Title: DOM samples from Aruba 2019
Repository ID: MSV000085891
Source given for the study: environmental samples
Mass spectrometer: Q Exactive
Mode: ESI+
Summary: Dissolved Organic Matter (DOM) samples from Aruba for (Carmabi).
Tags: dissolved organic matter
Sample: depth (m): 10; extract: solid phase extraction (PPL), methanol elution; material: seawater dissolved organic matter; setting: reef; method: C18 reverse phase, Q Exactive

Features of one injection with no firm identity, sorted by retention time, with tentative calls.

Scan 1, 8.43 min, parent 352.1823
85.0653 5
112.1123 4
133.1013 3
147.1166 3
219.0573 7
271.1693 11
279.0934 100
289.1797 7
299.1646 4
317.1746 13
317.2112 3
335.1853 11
Formula candidates: C23H27ClN+, score 0.18.

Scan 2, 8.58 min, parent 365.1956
81.0704 14 C6H9+
95.0860 13 C7H11+
107.0858 14 C8H11+
126.0527 42
159.1166 13 C12H15+
161.0959 16 C11H13O+
231.1378 40 C15H19O2+ (loss of C5H10O4)
240.2320 30
255.1741 22 C18H23O+ (loss of C2H6O5)
262.2140 44
283.1692 40 C19H23O2+ (loss of CH6O4)
307.2716 52
329.1749 52 C20H25O4+ (loss of 2 H2O)
347.1850 100 C20H27O5+ (loss of H2O)
Likely formula C20H28O6 ([M+H]+, ion C20H29O6+). Estimated probability 0.84.

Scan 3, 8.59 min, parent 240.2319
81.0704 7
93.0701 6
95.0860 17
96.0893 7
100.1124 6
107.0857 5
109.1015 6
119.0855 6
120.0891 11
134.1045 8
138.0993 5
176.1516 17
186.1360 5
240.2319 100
Tentative composition C15H30NO+.

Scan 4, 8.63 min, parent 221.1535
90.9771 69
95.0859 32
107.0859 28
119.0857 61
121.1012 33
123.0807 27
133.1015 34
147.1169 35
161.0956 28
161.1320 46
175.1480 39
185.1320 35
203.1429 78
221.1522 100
Mass differences fit H2O to 203.1429, 2 H2O to 185.1320, CH2O2 to 175.1480, C2H4O2 to 161.1320. Fragments with one fitting formula: 147.1169 C11H15+, 133.1015 C10H13+, 123.0807 C8H11O+, 121.1012 C9H13+, 119.0857 C9H11+, 107.0859 C8H11+, 95.0859 C7H11+.

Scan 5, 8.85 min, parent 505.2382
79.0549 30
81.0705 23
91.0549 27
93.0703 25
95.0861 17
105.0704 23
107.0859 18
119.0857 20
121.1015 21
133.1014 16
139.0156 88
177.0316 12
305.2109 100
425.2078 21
Fragments with one fitting formula: 133.1014 C10H13+, 121.1015 C9H13+, 119.0857 C9H11+, 107.0859 C8H11+, 105.0704 C8H9+, 95.0861 C7H11+, 93.0703 C7H9+.

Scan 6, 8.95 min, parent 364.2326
111.0442 16 C6H7O2+
115.0756 100 C6H11O2+
129.0551 17 C6H9O3+
133.1012 13 C10H13+
195.1172 16 C15H15+ (loss of C2H19NO7)
197.1320 37 C15H17+ (loss of C2H17NO7)
215.1273 30 C11H19O4+ (loss of C6H15NO3)
239.1788 35
255.1741 33
261.1333 14 C12H21O6+ (loss of C5H13NO)
285.1851 16
301.1788 14
329.2008 16
347.1864 27
Tentative composition C17H34NO7+. Estimated probability 0.58.

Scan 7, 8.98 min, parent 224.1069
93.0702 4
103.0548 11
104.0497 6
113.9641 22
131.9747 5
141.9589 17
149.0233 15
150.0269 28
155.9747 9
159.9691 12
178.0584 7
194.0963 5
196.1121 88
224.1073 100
Likely formula C15H13NO ([M+H]+, ion C15H14NO+).

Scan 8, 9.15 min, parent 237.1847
81.0705 36 C6H9+ (loss of C9H16O2)
95.0860 60 C7H11+ (loss of C8H14O2)
107.0859 54 C8H11+ (loss of C7H14O2)
109.1015 66 C8H13+ (loss of C7H12O2)
121.1014 53 C9H13+ (loss of C6H12O2)
135.1166 33 C10H15+ (loss of C5H10O2)
137.0964 48 C9H13O+ (loss of C6H12O)
159.1168 33 C12H15+ (loss of C3H10O2)
161.1325 56 C12H17+ (loss of C3H8O2)
177.1638 64 C13H21+ (loss of C2H4O2)
179.1434 33 C12H19O+ (loss of C3H6O)
209.0596 100
219.1740 65 C15H23O+ (loss of H2O)
237.1844 93 C15H25O2+ precursor
Likely formula C15H24O2 ([M+H]+, ion C15H25O2+). Estimated probability 0.87.

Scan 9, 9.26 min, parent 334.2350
95.0863 11 C7H11+
107.0860 7 C8H11+
109.1010 12 C8H13+
111.0447 9 C6H7O2+
115.0759 8 C6H11O2+
121.1018 7 C9H13+
134.0606 9 C8H8NO+
171.1178 8 C13H15+ (loss of C5H18NNaO3)
271.1705 9
299.1653 14
316.1997 7
316.2868 8
317.1745 14
334.2375 100 C18H33NNaO3+ precursor
The ion is C18H33NNaO3+. This ion alone may not settle the call. Estimated probability 0.98.

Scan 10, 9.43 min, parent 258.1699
84.0814 5 C5H10N+ (loss of C8H14O4)
95.0860 4 C7H11+ (loss of C6H13NO4)
112.1124 16 C7H14N+ (loss of C6H10O4)
128.0707 33 C6H10NO2+ (loss of C7H14O2)
156.1020 100 C8H14NO2+ (loss of C5H10O2)
158.1176 56 C8H16NO2+ (loss of C5H8O2)
202.1074 4
223.1691 6
Tentatively 1-O-tert-butyl 3-O-ethyl piperidine-1,3-dicarboxylate, CCOC(=O)C1CCCN(C(=O)OC(C)(C)C)C1 or a related isomer (C13H23NO4, [M+H]+). Estimated probability 0.51.
Chance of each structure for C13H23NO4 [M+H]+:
- 1-O-tert-butyl 3-O-ethyl piperidine-1,3-dicarboxylate, CCOC(=O)C1CCCN(C(=O)OC(C)(C)C)C1: 0.36
- 1-O-tert-butyl 2-O-ethyl piperidine-1,2-dicarboxylate, CCOC(=O)C1CCCCN1C(=O)OC(C)(C)C: 0.04
- something else: 0.60

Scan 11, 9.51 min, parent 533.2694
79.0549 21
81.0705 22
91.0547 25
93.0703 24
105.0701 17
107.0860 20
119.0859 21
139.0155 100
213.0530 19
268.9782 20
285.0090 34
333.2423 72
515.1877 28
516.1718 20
Fragments with one fitting formula: 119.0859 C9H11+, 107.0860 C8H11+, 105.0701 C8H9+, 93.0703 C7H9+, 91.0547 C7H7+, 81.0705 C6H9+. Commonly read as 91.0547 (benzyl or tropylium), though other structures fit.

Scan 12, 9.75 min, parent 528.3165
87.0810 100 C5H11O+
91.0547 19 C7H7+
93.0704 17 C7H9+
95.0859 22 C7H11+
105.0703 21 C8H9+
107.0861 18 C8H11+
119.0857 19 C9H11+
121.1012 22 C9H13+
131.0857 25 C10H11+
133.1014 20 C10H13+
145.1221 61 C8H17O2+
159.1171 19 C12H15+
215.1792 26 C16H23+
239.1798 21 C18H23+
Tentative composition C27H46NO9+. This ion alone may not settle the call. Estimated probability 0.69.

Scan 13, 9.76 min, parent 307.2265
81.0705 18 C6H9+
95.0860 30 C7H11+
107.0858 17 C8H11+
109.0650 16 C7H9O+ (loss of C12H22O2)
109.1014 23 C8H13+ (loss of C11H18O3)
119.0854 16 C9H11+ (loss of C10H20O3)
121.1016 19 C9H13+ (loss of C10H18O3)
123.1169 14 C9H15+ (loss of C10H16O3)
165.1272 19 C11H17O+ (loss of C8H14O2)
207.9884 100
289.1797 16
289.2165 17 C19H29O2+ (loss of H2O)
290.1837 16
307.2260 54 C19H31O3+ precursor
The ion is C19H31O3+. Estimated probability 1.00.
Chance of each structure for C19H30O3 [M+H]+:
- CC1=C2CCC(C)C(C)(CCC(C)CC(=O)O)C2CCC1=O: 0.04
- Oxandrolone, CC12COC(=O)CC1CCC1C2CCC2(C)C1CCC2(C)O: 0.04
- CC(CCC1=CC(=O)CC2C(C)(C)CCCC12C)CC(=O)O: 0.04
- something else: 0.88

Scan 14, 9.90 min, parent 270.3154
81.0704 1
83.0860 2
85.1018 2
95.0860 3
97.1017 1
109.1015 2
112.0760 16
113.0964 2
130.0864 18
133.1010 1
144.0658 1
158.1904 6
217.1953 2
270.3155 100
Tentative composition C18H40N+. This spectrum alone may not be enough to confirm it.

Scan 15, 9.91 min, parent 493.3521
81.0704 36 C6H9+
95.0859 34 C7H11+
101.0602 40 C5H9O2+
109.1015 73 C8H13+
111.0444 54 C6H7O2+
123.1172 41 C9H15+
129.0547 59 C6H9O3+
147.0653 35 C6H11O4+
215.1272 56 C11H19O4+
216.1314 48
241.1429 79 C13H21O4+
258.1781 47
401.1110 100
475.1307 44
The ion is C29H49O6+. This scan alone may not settle the call. Estimated probability 0.98.

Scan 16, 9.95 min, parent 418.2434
161.1325 11 C12H17+
189.1273 21 C13H17O+
199.1121 7 C14H15O+
217.1223 37 C14H17O2+
221.1537 15 C14H21O2+ (loss of C6H15NO6)
231.1380 9
245.1173 8
249.1484 52
277.1434 100
281.1747 6 C16H25O4+ (loss of C4H11NO4)
305.1386 11 C17H21O5+ (loss of C3H15NO3)
309.1695 14 C17H25O5+ (loss of C3H11NO3)
337.1642 18 C18H25O6+ (loss of C2H11NO2)
369.1909 35 C19H29O7+ (loss of CH7NO)
Likely formula C20H32O8 ([M+NH4]+, ion C20H36NO8+). Estimated probability 0.95.

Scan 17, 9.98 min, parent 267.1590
95.0860 5 C7H11+ (loss of C8H12O4)
105.0338 29 C7H5O+ (loss of C8H18O3)
107.0859 3
109.1015 4 C8H13+ (loss of C7H10O4)
121.1014 4
149.0597 100 C9H9O2+ (loss of C6H14O2)
[M+H]+ of C15H22O4; best candidate, uncertain: 2-(2-butoxyethoxy)ethyl benzoate, CCCCOCCOCCOC(=O)c1ccccc1. Estimated probability 0.68.
Chance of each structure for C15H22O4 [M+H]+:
- 2-(2-butoxyethoxy)ethyl benzoate, CCCCOCCOCCOC(=O)c1ccccc1: 0.68
- something else: 0.32

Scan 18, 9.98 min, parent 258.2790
76.0763 40 C3H10NO+ (loss of C13H26)
81.0704 1
85.1019 2 C6H13+ (loss of C10H23NO)
95.0861 3 C7H11+ (loss of C9H25NO)
109.1015 2 C8H13+ (loss of C8H23NO)
240.2321 13
240.2687 5 C16H34N+ (loss of H2O)
241.2160 3
258.2791 100 C16H36NO+ precursor
Likely formula C16H35NO ([M+H]+, ion C16H36NO+). Estimated probability 0.78.
Chance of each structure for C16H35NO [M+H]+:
- CCCCCCCCCCCC(C)NCCCO (in silico): 0.12
- CCCCCCCCCCCC(C)NCC(C)O (in silico): 0.06
- something else: 0.82

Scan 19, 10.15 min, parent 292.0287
89.0600 4
91.0546 4
93.0703 7 C7H9+ (loss of C8H3Cl2NO)
103.0546 20 C8H7+ (loss of C7H5Cl2NO)
171.9716 15 C7H4Cl2N+ (loss of C8H8O)
185.9867 4
194.1258 3
210.0911 4
229.0658 6
262.0181 8 C14H10Cl2N+ (loss of CH2O)
264.0340 99 C14H12Cl2N+ (loss of CO)
292.0288 100 C15H12Cl2NO+ precursor
Likely formula C15H11Cl2NO ([M+H]+, ion C15H12Cl2NO+). Estimated probability 0.84.

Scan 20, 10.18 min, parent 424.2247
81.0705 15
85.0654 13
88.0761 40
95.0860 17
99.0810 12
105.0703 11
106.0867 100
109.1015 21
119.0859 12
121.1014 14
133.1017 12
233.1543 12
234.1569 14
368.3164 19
Fragments with one fitting formula: 133.1017 C10H13+, 121.1014 C9H13+, 119.0859 C9H11+, 109.1015 C8H13+, 106.0867 C4H12NO2+, 105.0703 C8H9+, 99.0810 C6H11O+, 95.0860 C7H11+, 88.0761 C4H10NO+, 85.0654 C5H9O+, 81.0705 C6H9+. Formula candidates: C22H35NO5P+, score 0.12.

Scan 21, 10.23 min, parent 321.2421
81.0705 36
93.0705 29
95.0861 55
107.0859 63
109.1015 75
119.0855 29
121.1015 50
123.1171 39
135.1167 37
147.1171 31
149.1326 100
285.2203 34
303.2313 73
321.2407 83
Mass differences fit H2O to 303.2313. Fragments with one fitting formula: 149.1326 C11H17+, 147.1171 C11H15+, 135.1167 C10H15+, 123.1171 C9H15+, 121.1015 C9H13+, 119.0855 C9H11+, 109.1015 C8H13+, 107.0859 C8H11+, 95.0861 C7H11+, 93.0705 C7H9+.

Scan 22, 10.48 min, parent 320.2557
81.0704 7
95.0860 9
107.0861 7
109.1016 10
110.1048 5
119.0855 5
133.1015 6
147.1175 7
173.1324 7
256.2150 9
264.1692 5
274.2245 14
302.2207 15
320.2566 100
Tentative composition C18H35NNaO2+. This ion alone may not settle the call.

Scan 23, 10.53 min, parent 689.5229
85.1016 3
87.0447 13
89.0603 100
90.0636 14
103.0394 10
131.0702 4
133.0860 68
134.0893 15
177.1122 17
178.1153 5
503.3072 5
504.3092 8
Likely formula C34H70O12 ([M+NH4]+, ion C34H74NO12+). The selected precursor is its M+1 isotope peak. Estimated probability 0.83.

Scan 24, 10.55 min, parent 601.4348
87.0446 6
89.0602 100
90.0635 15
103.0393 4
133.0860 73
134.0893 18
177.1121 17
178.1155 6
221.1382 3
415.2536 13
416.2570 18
Likely formula C29H58O11 ([M+NH4]+, ion C29H62NO11+). The selected precursor is its M+1 isotope peak. Estimated probability 0.73.

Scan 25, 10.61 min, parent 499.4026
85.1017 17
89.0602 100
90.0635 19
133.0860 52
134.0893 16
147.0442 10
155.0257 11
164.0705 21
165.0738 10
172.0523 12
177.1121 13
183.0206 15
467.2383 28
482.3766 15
Tentative composition C25H56NO8+. The selected precursor is its M+1 isotope peak. Estimated probability 0.82.

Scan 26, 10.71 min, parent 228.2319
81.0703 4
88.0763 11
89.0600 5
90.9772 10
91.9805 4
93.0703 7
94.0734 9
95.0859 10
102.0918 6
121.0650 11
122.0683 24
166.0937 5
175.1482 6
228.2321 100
Likely formula C14H29NO ([M+H]+, ion C14H30NO+).

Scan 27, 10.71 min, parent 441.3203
80.0550 9
85.1017 13 C6H13+
87.0446 11 C4H7O2+
89.0602 100
93.0703 4
102.0679 7
121.0649 13 C8H9O+
124.0807 5
133.0859 59
155.0990 6
165.0910 7 C10H13O2+
177.1120 19
199.1255 4
221.1380 6
Tentatively CCCCCCCCCc1ccc(OCCOCCOCCOCCOCCO)cc1 or a related isomer (C25H44O6, [M+H]+). Estimated probability 0.52.
Chance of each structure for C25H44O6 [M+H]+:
- CCCCCCCCCc1ccc(OCCOCCOCCOCCOCCO)cc1: 0.27
- CCCCCCC(C)(C)c1ccc(OCCOCCOCCOCCOCCO)cc1: 0.14
- something else: 0.59

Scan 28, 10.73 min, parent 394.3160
81.0704 7 C6H9+
85.0653 5 C5H9O+
87.0444 5 C4H7O2+
89.0601 7 C4H9O2+
95.0858 8 C7H11+
105.0704 5 C8H9+
107.0859 6 C8H11+
113.0963 100 C7H13O+
119.0859 6 C9H11+
135.1170 5 C10H15+
149.0236 11
163.0961 4 C7H15O4+
249.1844 18
281.2112 13 C17H29O3+ (loss of C3H15NO3)
Likely formula C20H40O6 ([M+NH4]+, ion C20H44NO6+). Estimated probability 0.73.

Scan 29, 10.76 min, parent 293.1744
81.0706 4
95.0860 4
109.1014 4 C8H13+ (loss of C9H12O4)
149.0233 100 C8H5O3+ (loss of C9H20O)
163.0389 95 C9H7O3+ (loss of C8H18O)
181.0494 5 C9H9O4+ (loss of C8H16)
257.2263 9
275.2369 5
Tentatively 2-nonoxycarbonylbenzoic acid, CCCCCCCCCOC(=O)c1ccccc1C(=O)O or a related isomer (C17H24O4, [M+H]+). Likely class: Benzene and substituted derivatives. Estimated probability 0.50.
